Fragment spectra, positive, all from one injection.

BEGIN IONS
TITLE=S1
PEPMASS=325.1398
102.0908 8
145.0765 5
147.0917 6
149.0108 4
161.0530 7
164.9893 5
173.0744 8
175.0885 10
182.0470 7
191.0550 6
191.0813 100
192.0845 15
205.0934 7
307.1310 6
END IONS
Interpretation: [M+H]+ of C15H20N2O6, probably Quinoxalinedione + 2Methyl +, Cc1cc2[nH]c(=O)c(=O)n(CC(O)C(O)C(O)CO)c2cc1C. RT = 2.8 min.
Assigned peaks: 102.0908: C5H12NO+; 145.0765: C9H9N2+ (loss of C6H12O6); 147.0917: C9H11N2+ (loss of C6H10O6); 191.0550: C7H11O6+ (loss of C8H10N2); 191.0813: C10H11N2O2+ (*n1c(=O)c(=O)[nH]c2cc(C)c(C)cc21)
Possible structures for C15H20N2O6 [M+H]+ (probability): 0.76 Quinoxalinedione + 2Methyl +, Cc1cc2[nH]c(=O)c(=O)n(CC(O)C(O)C(O)CO)c2cc1C; 0.05 Cc1cc2[nH]c(=O)c(=O)[nH]c2c(CC(O)C(O)C(O)CO)c1C; 0.19 something else

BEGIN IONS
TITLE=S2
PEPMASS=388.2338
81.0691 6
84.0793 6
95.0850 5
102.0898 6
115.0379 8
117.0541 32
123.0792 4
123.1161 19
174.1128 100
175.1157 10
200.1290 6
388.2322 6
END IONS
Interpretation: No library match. No formula scored well. By mass alone: 123.1161 C9H15+, 117.0541 C5H9O3+, 95.0850 C7H11+. RT = 2.8 min

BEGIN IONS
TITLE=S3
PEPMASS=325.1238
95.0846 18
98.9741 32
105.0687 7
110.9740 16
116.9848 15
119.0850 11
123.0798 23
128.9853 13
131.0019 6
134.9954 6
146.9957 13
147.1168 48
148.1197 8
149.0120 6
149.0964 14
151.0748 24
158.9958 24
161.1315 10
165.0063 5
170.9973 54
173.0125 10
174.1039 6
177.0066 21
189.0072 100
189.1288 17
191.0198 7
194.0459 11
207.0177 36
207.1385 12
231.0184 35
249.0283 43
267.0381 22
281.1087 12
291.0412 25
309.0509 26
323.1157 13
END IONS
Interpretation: Likely metal adduct ion. RT = 2.8 min

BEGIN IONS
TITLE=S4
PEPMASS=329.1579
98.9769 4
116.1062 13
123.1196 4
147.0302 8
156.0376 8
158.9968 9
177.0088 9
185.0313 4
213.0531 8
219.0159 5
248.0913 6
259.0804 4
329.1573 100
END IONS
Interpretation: The ion is C14H26NaO7+. Another ion of the same compound would help confirm this. RT = 2.9 min

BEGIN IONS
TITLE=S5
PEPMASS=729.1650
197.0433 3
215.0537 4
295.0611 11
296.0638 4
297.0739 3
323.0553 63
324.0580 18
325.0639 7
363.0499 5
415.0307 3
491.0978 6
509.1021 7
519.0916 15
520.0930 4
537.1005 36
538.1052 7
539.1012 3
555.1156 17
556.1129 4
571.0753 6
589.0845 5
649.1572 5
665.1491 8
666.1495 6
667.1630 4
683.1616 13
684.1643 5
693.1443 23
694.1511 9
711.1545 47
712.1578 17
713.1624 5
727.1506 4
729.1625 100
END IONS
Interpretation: Best ion formula, uncertain: C32H34NaO18+. RT = 2.9 min.
Assigned peaks: 197.0433: C9H9O5+; 323.0553: C18H11O6+; 509.1021: C24H22NaO11+; 589.0845: C26H21O16+ (loss of C6H13NaO2); 665.1491: C31H30NaO15+ (loss of CH2O2 + H2O); 667.1630: C31H32NaO15+ (loss of CH2O3); 683.1616: C31H32NaO16+ (loss of CH2O2); 711.1545: C32H32NaO17+ (loss of H2O); 729.1625: C32H34NaO18+ (precursor)
Possible structures for C32H34O18 [M+Na]+ (probability): 0.14 O=C(OC1CC(O)(C(=O)O)CC(O)C1O)C1=Cc2cc(O)c(O)cc2C(c2ccc(O)c(O)c2)C1C(=O)OC1CC(O)(C(=O)O)CC(O)C1O; 0.07 O=C(C=Cc1cc(O)c2c(c1)C(C(=O)OC1CC(O)(C(=O)O)CC(O)C1O)C(c1ccc(O)c(O)c1)O2)OC1CC(O)(C(=O)O)CC(O)C1O; 0.05 O=C(C=Cc1cc(O)c2c(c1)C(c1ccc(O)c(O)c1)C(C(=O)OC1CC(O)(C(=O)O)CC(O)C1O)O2)OC1CC(O)(C(=O)O)CC(O)C1O; 0.04 O=C(C=Cc1cc(O)c(O)c(-c2cc(C=CC(=O)OC3CC(O)(C(=O)O)CC(O)C3O)cc(O)c2O)c1)OC1CC(O)(C(=O)O)CC(O)C1O; 0.03 O=C(C=Cc1ccc(O)c2c1C(C(=O)OC1CC(O)(C(=O)O)CC(O)C1O)C(c1ccc(O)c(O)c1)O2)OC1CC(O)(C(=O)O)CC(O)C1O; 0.67 something else

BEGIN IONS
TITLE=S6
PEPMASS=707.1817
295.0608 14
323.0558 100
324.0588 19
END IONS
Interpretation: Best ion formula, uncertain: C32H35O18+. RT = 2.9 min.
Assigned peaks: 295.0608: C17H11O5+; 323.0558: C18H11O6+

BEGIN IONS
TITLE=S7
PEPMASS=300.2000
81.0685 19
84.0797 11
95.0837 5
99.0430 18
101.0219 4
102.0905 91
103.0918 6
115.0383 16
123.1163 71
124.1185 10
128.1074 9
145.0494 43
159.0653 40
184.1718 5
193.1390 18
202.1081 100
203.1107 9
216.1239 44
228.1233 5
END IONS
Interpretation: Reads as magnesium adduct ion (MgC12H31NO4Na+). RT = 2.9 min

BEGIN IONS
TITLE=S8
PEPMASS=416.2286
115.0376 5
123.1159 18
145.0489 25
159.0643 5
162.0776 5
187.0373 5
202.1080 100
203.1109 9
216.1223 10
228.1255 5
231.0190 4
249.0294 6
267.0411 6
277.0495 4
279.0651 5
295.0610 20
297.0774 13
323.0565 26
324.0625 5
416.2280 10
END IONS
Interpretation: C20H34NO8+; most likely C20H33NO8 as [M+H]+. No structure assigned. This scan alone may not settle the call. RT = 2.9 min.
Assigned peaks: 115.0376: C5H7O3+; 123.1159: C9H15+; 145.0489: C6H9O4+; 159.0643: C7H11O4+; 187.0373: C11H7O3+; 202.1080: C9H16NO4+; 216.1223: C10H18NO4+; 416.2280: C20H34NO8+ (precursor)

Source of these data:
Source given for the study: food metagenome
MS platform: maXis
Material: food and beverage
Extract: ethanol
Method: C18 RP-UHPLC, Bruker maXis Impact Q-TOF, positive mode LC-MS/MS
Dataset: Global Foodomics dataset 3500
